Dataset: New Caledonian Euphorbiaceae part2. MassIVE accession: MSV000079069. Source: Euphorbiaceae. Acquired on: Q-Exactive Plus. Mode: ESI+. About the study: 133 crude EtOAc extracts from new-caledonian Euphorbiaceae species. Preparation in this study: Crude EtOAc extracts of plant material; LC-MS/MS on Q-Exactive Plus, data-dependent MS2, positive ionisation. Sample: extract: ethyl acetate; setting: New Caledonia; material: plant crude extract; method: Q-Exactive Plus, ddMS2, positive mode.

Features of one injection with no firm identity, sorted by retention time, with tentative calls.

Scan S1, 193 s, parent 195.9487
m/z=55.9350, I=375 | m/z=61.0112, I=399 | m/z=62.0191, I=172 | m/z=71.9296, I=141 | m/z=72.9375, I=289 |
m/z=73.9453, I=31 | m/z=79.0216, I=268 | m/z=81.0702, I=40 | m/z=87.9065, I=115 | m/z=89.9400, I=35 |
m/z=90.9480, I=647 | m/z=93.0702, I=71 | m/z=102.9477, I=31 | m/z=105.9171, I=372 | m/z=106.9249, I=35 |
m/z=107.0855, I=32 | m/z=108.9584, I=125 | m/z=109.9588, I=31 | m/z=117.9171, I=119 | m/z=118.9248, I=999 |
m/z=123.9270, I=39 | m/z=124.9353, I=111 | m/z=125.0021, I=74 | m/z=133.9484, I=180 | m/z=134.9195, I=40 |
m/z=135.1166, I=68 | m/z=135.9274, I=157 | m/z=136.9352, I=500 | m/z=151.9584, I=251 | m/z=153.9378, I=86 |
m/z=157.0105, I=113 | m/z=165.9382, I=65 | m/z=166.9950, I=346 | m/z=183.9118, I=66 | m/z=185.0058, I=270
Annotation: Reads as inorganic or metal-containing ion. Confidence 0.80.

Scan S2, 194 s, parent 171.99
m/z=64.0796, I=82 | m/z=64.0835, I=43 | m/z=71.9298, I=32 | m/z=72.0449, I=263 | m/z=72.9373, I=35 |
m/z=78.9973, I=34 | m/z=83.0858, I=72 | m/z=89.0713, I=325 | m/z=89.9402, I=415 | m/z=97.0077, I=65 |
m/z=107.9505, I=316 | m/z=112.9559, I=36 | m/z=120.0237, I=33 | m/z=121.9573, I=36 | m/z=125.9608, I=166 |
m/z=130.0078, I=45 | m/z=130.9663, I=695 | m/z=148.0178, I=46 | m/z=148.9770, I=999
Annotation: Reads as inorganic or metal-containing ion. Confidence 0.80.

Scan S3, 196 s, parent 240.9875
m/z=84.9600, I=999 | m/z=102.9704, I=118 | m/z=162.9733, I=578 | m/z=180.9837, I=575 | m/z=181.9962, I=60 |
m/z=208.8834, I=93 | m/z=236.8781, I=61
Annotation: Reads as inorganic or metal-containing ion. Confidence 0.80.

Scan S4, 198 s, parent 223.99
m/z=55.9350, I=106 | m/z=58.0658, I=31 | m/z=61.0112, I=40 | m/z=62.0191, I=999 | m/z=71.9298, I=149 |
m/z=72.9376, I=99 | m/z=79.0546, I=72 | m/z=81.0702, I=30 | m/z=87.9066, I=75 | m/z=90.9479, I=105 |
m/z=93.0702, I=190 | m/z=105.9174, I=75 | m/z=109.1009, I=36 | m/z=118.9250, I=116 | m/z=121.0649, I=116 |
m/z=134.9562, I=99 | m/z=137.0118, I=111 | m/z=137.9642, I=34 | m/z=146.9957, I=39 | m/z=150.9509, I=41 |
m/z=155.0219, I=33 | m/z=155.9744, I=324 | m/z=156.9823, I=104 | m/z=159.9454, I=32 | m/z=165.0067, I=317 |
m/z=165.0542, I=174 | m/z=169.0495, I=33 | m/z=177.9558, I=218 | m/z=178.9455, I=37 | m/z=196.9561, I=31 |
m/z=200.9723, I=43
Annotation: Reads as inorganic or metal-containing ion. This scan alone may not settle the call. Confidence 0.78.

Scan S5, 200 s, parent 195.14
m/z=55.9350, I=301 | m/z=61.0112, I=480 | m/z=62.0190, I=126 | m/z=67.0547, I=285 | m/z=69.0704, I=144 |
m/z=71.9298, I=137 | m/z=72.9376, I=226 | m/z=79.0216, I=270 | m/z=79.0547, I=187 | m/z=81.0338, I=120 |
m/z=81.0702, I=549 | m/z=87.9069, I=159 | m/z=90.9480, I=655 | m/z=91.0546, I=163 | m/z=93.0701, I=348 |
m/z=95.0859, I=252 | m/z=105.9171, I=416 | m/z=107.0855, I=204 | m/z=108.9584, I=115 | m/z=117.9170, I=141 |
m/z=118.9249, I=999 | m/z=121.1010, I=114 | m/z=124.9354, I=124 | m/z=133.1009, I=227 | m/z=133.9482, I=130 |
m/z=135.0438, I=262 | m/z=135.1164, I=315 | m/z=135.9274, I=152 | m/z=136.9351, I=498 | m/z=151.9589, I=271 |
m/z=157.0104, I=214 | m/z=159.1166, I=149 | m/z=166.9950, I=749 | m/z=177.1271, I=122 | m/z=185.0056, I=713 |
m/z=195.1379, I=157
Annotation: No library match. Formula: undetermined. Small ions: 95.0859 C7H11+, 93.0701 C7H9+, 91.0546 C7H7+, 81.0702 C6H9+, 81.0338 C5H5O+, 79.0547 C6H7+, 69.0704 C5H9+, 67.0547 C5H7+.

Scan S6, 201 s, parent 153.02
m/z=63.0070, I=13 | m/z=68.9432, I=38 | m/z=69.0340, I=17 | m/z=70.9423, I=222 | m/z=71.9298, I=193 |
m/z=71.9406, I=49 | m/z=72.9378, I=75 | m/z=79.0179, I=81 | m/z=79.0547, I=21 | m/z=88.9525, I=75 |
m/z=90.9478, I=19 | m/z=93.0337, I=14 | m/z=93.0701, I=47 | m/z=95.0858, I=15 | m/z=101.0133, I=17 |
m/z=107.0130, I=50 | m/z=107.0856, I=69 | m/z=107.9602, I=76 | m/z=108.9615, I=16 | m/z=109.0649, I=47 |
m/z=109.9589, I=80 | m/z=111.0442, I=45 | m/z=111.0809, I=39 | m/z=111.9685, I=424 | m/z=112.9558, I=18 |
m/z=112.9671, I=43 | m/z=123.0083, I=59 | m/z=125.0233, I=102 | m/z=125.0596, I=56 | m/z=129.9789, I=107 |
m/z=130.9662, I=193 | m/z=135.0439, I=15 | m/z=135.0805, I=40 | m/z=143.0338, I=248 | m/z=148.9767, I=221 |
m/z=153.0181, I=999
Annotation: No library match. Formula: undetermined. Small ions: 125.0233 C6H5O3+, 79.0179 C5H3O+.

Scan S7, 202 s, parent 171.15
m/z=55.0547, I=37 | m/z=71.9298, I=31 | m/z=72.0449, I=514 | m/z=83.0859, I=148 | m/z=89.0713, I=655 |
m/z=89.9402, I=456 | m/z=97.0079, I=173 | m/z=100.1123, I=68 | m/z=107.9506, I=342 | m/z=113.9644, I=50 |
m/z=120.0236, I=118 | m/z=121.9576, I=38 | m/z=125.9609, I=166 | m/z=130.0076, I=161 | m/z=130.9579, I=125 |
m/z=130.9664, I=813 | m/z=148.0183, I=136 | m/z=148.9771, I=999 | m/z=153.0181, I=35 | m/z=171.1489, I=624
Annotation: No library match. Formula: undetermined. Small ions: 100.1123 C6H14N+, 89.0713 C3H9N2O+, 83.0859 C6H11+, 72.0449 C3H6NO+.

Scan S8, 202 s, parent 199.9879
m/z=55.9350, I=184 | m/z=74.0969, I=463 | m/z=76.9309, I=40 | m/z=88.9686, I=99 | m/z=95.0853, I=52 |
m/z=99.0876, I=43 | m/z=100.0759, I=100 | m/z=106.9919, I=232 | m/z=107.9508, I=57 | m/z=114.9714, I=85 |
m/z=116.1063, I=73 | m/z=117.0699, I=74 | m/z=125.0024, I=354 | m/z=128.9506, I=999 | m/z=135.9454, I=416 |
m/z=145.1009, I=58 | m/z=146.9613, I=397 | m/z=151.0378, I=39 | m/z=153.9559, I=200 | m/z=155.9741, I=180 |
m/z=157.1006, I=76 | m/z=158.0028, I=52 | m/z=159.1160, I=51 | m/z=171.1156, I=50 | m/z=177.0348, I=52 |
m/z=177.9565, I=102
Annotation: Likely iron adduct ion: FeC5H8N2O3+. Confidence 0.96.

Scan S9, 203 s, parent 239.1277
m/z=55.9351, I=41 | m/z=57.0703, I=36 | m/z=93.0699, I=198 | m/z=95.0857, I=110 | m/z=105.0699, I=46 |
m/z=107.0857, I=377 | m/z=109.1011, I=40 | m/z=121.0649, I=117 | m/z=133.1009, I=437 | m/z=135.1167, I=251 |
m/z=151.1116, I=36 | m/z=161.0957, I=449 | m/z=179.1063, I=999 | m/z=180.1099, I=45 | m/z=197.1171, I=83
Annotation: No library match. Formula: undetermined. Small ions: 135.1167 C10H15+, 133.1009 C10H13+, 121.0649 C8H9O+, 107.0857 C8H11+, 95.0857 C7H11+, 93.0699 C7H9+.

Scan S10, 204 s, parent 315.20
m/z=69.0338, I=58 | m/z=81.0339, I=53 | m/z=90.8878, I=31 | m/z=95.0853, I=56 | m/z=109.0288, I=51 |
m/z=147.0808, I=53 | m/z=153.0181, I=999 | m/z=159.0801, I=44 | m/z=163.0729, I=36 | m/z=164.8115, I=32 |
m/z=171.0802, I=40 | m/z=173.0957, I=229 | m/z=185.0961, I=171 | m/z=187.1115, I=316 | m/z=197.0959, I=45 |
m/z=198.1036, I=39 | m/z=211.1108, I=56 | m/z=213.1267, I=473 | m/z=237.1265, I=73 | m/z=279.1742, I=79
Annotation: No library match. Formula: undetermined. Small ions: 109.0288 C6H5O2+, 95.0853 C7H11+, 81.0339 C5H5O+, 69.0338 C4H5O+.

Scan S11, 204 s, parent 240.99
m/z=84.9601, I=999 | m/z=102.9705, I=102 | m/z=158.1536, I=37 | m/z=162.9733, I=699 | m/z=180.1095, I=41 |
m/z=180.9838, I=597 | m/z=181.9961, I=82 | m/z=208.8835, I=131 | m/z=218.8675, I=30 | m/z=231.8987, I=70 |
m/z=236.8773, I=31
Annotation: Reads as inorganic or metal-containing ion. Confidence 0.80.

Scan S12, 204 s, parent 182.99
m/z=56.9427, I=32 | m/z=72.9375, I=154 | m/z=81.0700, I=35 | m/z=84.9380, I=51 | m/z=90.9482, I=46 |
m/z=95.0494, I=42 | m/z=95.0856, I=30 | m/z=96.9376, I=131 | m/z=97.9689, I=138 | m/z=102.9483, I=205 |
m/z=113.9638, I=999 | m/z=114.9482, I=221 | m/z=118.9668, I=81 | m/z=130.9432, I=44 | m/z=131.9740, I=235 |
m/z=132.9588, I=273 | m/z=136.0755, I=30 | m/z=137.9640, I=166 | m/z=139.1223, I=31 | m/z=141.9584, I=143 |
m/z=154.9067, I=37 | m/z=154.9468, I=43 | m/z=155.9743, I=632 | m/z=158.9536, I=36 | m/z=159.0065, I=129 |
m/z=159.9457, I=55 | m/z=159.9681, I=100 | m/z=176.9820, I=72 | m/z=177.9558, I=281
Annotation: Reads as inorganic or metal-containing ion. Confidence 0.80.

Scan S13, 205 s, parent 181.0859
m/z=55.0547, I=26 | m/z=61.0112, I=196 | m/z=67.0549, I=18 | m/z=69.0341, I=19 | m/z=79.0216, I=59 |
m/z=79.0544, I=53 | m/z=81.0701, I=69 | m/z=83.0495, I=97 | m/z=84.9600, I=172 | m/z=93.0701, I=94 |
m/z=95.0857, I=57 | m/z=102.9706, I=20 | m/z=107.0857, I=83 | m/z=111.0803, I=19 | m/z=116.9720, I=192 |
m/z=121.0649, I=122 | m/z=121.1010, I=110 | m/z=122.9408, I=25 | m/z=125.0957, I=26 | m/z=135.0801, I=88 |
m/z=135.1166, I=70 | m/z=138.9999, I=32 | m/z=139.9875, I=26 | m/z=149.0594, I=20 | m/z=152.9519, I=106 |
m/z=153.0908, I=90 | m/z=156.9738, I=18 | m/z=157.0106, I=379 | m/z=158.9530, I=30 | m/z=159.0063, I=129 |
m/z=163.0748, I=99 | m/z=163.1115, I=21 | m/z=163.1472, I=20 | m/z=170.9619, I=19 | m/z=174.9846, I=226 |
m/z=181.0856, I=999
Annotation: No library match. Formula: undetermined. Small ions: 121.0649 C8H9O+, 111.0803 C7H11O+, 107.0857 C8H11+, 95.0857 C7H11+, 93.0701 C7H9+, 83.0495 C5H7O+, 81.0701 C6H9+, 79.0544 C6H7+, 69.0341 C4H5O+, 55.0547 C4H7+.

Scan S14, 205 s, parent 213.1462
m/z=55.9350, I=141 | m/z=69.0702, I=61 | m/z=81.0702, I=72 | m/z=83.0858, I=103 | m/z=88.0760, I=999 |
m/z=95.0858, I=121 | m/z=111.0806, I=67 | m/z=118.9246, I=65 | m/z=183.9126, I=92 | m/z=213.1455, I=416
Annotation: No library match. Formula: undetermined.

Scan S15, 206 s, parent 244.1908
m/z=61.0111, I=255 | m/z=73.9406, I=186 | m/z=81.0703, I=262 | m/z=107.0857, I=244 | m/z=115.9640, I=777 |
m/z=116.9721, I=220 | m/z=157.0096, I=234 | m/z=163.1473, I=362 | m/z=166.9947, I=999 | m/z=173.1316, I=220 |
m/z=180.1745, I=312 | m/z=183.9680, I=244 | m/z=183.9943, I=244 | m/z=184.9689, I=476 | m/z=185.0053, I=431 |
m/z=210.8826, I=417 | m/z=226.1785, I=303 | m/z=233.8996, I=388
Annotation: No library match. Formula: undetermined. Small ions: 81.0703 C6H9+.

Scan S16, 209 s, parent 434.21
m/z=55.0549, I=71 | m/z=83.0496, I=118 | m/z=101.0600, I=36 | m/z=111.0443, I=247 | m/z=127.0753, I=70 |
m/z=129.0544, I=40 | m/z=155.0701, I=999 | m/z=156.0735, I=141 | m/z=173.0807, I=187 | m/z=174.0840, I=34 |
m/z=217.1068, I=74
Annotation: [M+H]+ of C20H32O10; best candidate, uncertain: 1,4,7,14,17,20-hexaoxacyclohexacosane-8,13,21,26-tetrone, O=C1CCCCC(=O)OCCOCCOC(=O)CCCCC(=O)OCCOCCO1. Likely class: Carboxylic acids and derivatives. The selected precursor is its M+1 isotope peak. Confidence 0.58.
